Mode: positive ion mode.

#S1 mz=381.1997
135.0808	69 = C9H11O+
143.0859	75 = C11H11+
145.1020	73 = C11H13+
157.1015	97 = C12H13+
159.0811	81 = C11H11O+
161.0967	70 = C11H13O+
163.0753	69 = C10H11O2+
173.0964	127 = C12H13O+
185.0969	102 = C13H13O+
187.0757	72 = C12H11O2+
187.1127	70 = C13H15O+
199.1126	85 = C14H15O+
201.0907	131
203.1077	77 = C13H15O2+
213.0919	79 = C14H13O2+
215.1077	96 = C14H15O2+
217.8993	81
227.1069	70 = C15H15O2+
229.0855	133
229.1226	84 = C15H17O2+
231.1024	89 = C14H15O3+
243.1029	80 = C15H15O3+
253.1539	124 = C11H22N2NaO3+
255.1021	70
257.1195	86
271.0974	129
275.0929	90
289.1090	81
299.1299	93
303.1233	71
317.1046	105
317.1412	81
335.1173	90
363.1094	93
363.1533	73
381.2013	999 = C17H30N2NaO6+ precursor
Interpretation: Ion formula probably C17H30N2NaO6+. This ion alone may not settle the call. Eluted at 199 s.

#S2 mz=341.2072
69.0706	67 = C5H9+
74.0970	195 = C4H12N+
97.0653	58 = C6H9O+
114.0549	54 = C5H8NO2+
114.0917	736 = C6H12NO+
115.0947	54
119.0856	56 = C9H11+
125.0607	44 = C7H9O2+
126.0555	53 = C6H8NO2+
131.0859	46 = C10H11+
132.1020	119 = C6H14NO2+
135.0807	46 = C9H11O+
147.0808	60 = C10H11O+
151.0758	50 = C9H11O2+
161.0961	47 = C11H13O+
164.1069	112 = C10H14NO+
175.0753	64 = C11H11O2+
177.0913	62 = C11H13O2+
182.1177	945 = C10H16NO2+
183.1210	60
187.0757	45 = C12H11O2+
189.0914	60
192.1025	123 = C11H14NO2+
203.0707	47
205.0862	53
209.1287	91 = C11H17N2O2+
210.1126	999 = C11H16NO3+
211.1145	61
213.0915	48 = C14H13O2+
217.0853	58
231.1017	70 = C14H15O3+
259.0969	61
267.1344	51 = C13H19N2O4+ (loss of C4H10O)
277.1096	75
295.1321	48
323.1211	63
Interpretation: Likely formula C17H28N2O5 ([M+H]+, ion C17H29N2O5+). Eluted at 166 s.

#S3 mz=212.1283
55.0185	64 = C3H3O+
69.0705	138 = C5H9+
70.0657	34
79.0550	32
82.0657	30
84.0813	36
96.0812	36
97.0653	34
98.0605	284 = C5H8NO+
110.0604	156 = C6H8NO+
112.0760	43 = C6H10NO+
114.0916	148 = C6H12NO+ (loss of C5H6O2)
152.1071	999 = C9H14NO+ (loss of C2H4O2)
166.1227	53 = C10H16NO+ (loss of CH2O2)
170.1177	59 = C9H16NO2+ (loss of C2H2O)
176.1071	230 = C11H14NO+ (loss of 2 H2O)
194.1177	358 = C11H16NO2+ (loss of H2O)
195.1625	36
212.1263	45
Interpretation: Likely formula C11H17NO3 ([M+H]+, ion C11H18NO3+). Eluted at 158 s.
Possible structures for C11H17NO3 [M+H]+ (probability): 6-(pent-4-ynoylamino)hexanoic acid, C#CCCC(=O)NCCCCCC(=O)O: 18%; something else: 82%

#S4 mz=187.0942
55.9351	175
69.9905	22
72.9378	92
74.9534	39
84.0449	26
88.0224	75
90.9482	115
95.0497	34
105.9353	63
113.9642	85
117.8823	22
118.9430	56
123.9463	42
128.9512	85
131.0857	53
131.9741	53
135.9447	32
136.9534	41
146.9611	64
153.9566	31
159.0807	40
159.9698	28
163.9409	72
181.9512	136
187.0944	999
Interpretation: Unassigned. Eluted at 80 s.

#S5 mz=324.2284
98.0605	115 = C5H8NO+
110.0604	121 = C6H8NO+
114.0916	515 = C6H12NO+
131.1181	149 = C6H15N2O+
152.1070	923 = C9H14NO+
166.1226	58 = C10H16NO+
176.1071	288 = C11H14NO+
193.1336	90 = C11H17N2O+
194.1176	999 = C11H16NO2+
324.2247	187
Interpretation: Likely formula C17H29N3O3 ([M+H]+, ion C17H30N3O3+). Eluted at 168 s.

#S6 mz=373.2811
57.0708	58 = C4H9+
65.9706	43
69.0706	50 = C5H9+
74.0970	399 = C4H12N+
95.0494	56 = C6H7O+
96.0812	85 = C6H10N+
111.0449	60 = C6H7O2+
112.0759	56 = C6H10NO+
114.0917	999 = C6H12NO+
131.1181	294 = C6H15N2O+
133.0656	46 = C9H9O+
173.0952	51
180.0656	52 = C9H10NO3+
193.0492	54
203.0700	77
208.1333	120
217.0871	51
225.1598	45 = C12H21N2O2+
227.1760	378 = C12H23N2O2+
244.2021	562 = C12H26N3O2+
292.3398	54
309.1011	55
338.2431	108
355.0918	52
355.2704	206
373.2809	331 = C18H37N4O4+ precursor
Interpretation: Likely formula C18H36N4O4 ([M+H]+, ion C18H37N4O4+). Eluted at 89 s.

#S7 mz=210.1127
71.0497	31
100.0762	71 = C5H10NO+
110.0604	69 = C6H8NO+
118.0652	31
122.0603	94 = C7H8NO+ (loss of C4H8O2)
126.0551	43 = C6H8NO2+ (loss of C5H8O)
134.0597	54 = C8H8NO+ (loss of C3H8O2)
135.0682	36
150.0916	44 = C9H12NO+ (loss of C2H4O2)
154.1339	34
164.1062	71
178.0863	999 = C10H12NO2+ (loss of CH4O)
182.1176	114 = C10H16NO2+ (loss of CO)
192.1015	65
210.1125	532 = C11H16NO3+ precursor
Interpretation: Likely formula C11H15NO3 ([M+H]+, ion C11H16NO3+). Eluted at 163 s.

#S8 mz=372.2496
66.9118	35
74.0971	396 = C4H12N+
91.0576	39
96.0813	192 = C6H10N+
98.0601	36 = C5H8NO+
99.0442	55 = C5H7O2+
111.0444	132 = C6H7O2+
113.1069	45 = C6H13N2+
114.0916	695 = C6H12NO+
117.0547	39 = C5H9O3+
124.0753	39 = C7H10NO+
126.0914	46 = C7H12NO+
128.0706	96 = C6H10NO2+
131.1180	91 = C6H15N2O+
138.0547	46 = C7H8NO2+
146.0815	203 = C6H12NO3+
161.0598	44 = C10H9O2+
206.1167	87
217.0521	36
221.8087	87
224.1290	153 = C12H18NO3+
227.1754	341 = C12H23N2O2+
236.0906	39
241.1543	81
242.1386	461
244.2022	95 = C12H26N3O2+
259.1652	337
286.0119	43
308.0760	54
336.1108	63
336.2293	45 = C18H30N3O3+ (loss of 2 H2O)
337.2155	47
354.1171	100
354.2397	160 = C18H32N3O4+ (loss of H2O)
355.2202	174
372.2502	999 = C18H34N3O5+ precursor
Interpretation: Likely formula C18H33N3O5 ([M+H]+, ion C18H34N3O5+). Eluted at 98 s.

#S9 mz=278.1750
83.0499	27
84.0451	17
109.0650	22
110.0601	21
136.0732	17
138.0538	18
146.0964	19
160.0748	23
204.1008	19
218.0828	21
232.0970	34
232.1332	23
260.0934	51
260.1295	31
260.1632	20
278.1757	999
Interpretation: Ion formula probably C16H24NO3+. Eluted at 83 s.

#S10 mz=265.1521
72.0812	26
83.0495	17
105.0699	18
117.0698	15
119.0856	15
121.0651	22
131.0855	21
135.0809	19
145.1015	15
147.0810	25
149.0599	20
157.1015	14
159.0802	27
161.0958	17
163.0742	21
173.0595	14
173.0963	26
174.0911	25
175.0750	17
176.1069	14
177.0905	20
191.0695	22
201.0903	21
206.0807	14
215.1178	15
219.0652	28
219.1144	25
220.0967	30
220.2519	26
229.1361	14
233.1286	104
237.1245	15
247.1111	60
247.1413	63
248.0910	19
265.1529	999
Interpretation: Precursor loses H2O to 247.1413. Fragments with one fitting formula: 83.0495 C5H7O+, 72.0812 C4H10N+. Eluted at 125 s.

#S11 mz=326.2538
57.0706	83 = C4H9+
74.0970	999
93.0701	35
114.0914	165
147.1168	33
163.0761	32
208.0977	31
216.1024	53
220.7781	39
234.1125	33
248.0907	37
262.1076	68
280.0808	42
280.1169	33
290.1024	59
308.0770	35
308.1133	110
Interpretation: Ion formula probably C15H36NO6+. The call may need more than this one scan. Eluted at 137 s.

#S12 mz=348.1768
56.0502	721 = C3H6N+
59.0496	512 = C3H7O+
59.0612	435 = C2H7N2+
60.0450	665 = C2H6NO+
60.0816	505 = C3H10N+
74.0969	650 = C4H12N+
82.0660	431 = C5H8N+
84.0454	374 = C4H6NO+
95.0491	441 = C6H7O+
97.0764	464 = C5H9N2+
106.0502	382 = C3H8NO3+
108.0812	475 = C7H10N+
109.0771	373 = C6H9N2+
110.0604	825 = C6H8NO+
111.0442	577 = C6H7O2+
124.0759	641 = C7H10NO+
134.0599	575 = C8H8NO+
135.0444	571 = C8H7O2+
136.0759	562 = C8H10NO+
145.1014	375 = C11H13+
152.0708	502 = C8H10NO2+
164.9211	741
180.0666	507 = C9H10NO3+
218.9914	791
219.0163	813
303.3306	595
312.1537	398
330.1421	529
331.1526	999
Interpretation: Ion formula probably C14H26N3O7+. This scan alone may not settle the call. Eluted at 49 s.

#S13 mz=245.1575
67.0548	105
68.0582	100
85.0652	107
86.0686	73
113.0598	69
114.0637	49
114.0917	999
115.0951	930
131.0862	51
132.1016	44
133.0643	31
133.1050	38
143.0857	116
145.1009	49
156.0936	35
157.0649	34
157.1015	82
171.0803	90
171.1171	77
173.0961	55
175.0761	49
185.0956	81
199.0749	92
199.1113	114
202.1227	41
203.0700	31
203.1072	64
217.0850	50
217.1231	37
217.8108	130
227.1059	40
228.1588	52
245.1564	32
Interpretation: Fragments with one fitting formula: 113.0598 C6H9O2+, 85.0652 C5H9O+, 67.0548 C5H7+. Eluted at 183 s.

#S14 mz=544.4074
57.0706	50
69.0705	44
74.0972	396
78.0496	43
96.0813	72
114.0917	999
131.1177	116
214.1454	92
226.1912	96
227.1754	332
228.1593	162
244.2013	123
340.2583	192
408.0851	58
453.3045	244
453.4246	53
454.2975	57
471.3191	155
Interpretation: Fragments with one fitting formula: 114.0917 C6H12NO+, 96.0813 C6H10N+, 74.0972 C4H12N+. Eluted at 205 s.

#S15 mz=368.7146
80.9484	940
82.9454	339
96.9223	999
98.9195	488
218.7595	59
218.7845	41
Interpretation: Reads as inorganic or metal-containing ion. Eluted at 41 s.

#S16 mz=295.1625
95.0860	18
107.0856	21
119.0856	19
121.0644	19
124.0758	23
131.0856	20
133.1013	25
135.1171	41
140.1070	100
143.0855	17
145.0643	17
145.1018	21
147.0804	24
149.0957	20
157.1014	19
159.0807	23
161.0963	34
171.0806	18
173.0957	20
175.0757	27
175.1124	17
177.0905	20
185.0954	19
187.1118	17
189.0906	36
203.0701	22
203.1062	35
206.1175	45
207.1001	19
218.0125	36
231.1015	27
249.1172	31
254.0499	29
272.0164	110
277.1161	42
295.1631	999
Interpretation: Fragments with one fitting formula: 140.1070 C8H14NO+, 135.1171 C10H15+, 124.0758 C7H10NO+, 107.0856 C8H11+, 95.0860 C7H11+. Eluted at 179 s.

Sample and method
Source given for the study: environmental samples
Mass spectrometer: Q Exactive HF
Preparation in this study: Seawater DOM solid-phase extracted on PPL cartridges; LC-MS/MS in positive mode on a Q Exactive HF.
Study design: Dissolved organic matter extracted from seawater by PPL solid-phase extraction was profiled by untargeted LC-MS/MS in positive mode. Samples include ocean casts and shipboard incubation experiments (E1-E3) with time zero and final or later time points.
Setting: ocean cast 12
Material: seawater dissolved organic matter
Method: LC-MS/MS positive mode, Q Exactive HF
Extract: PPL solid-phase extraction
Project: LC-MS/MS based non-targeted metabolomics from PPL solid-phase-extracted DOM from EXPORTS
Keywords: DOM, LC-MS/MS
Accession: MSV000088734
